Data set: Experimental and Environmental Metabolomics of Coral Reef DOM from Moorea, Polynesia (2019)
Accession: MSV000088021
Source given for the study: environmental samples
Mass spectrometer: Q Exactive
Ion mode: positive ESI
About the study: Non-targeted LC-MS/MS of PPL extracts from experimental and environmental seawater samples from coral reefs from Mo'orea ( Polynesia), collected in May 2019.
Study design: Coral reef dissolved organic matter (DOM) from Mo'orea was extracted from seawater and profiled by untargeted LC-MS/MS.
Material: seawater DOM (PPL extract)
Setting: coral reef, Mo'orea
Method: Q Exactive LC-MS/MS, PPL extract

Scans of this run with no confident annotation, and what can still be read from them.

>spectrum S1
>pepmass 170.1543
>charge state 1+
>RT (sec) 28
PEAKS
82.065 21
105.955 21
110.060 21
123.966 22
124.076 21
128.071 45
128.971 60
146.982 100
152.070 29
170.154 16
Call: Composition C10H20NO+; not identified further. Possibly formed in the source. Some main peaks are unassigned, so the spectrum may be mixed.

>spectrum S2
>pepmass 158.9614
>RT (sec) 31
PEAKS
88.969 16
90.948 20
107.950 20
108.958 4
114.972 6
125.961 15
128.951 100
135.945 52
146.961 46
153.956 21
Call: Likely inorganic or metal-containing ion.

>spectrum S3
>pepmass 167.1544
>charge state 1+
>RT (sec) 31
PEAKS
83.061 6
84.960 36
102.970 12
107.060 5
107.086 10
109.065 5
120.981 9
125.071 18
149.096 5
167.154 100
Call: Best ion formula, uncertain: C10H19N2+. This spectrum alone may not be enough to confirm it.

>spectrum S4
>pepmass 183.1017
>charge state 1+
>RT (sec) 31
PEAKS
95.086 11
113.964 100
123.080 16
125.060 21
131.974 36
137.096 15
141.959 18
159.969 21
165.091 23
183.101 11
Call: C10H15O3+; most likely C10H14O3 as [M+H]+. No structure assigned. Some main peaks are unassigned, so the spectrum may be mixed.

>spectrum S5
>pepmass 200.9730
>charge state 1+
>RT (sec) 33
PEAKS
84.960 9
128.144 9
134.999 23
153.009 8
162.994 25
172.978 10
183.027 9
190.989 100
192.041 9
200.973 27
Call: Likely calcium adduct ion: CaC8H3NO3+.

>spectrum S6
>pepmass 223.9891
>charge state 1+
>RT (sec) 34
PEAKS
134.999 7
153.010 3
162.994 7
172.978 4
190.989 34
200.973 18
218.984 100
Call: Likely metal adduct ion.

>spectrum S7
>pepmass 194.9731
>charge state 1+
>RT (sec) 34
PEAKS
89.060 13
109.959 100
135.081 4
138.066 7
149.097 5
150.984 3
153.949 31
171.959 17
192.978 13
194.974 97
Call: Likely inorganic or metal-containing ion. This scan alone may not settle the call.

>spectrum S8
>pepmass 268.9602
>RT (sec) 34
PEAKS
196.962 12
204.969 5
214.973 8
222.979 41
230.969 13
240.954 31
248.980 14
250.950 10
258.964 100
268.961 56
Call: Likely inorganic or metal-containing ion. This scan alone may not settle the call.
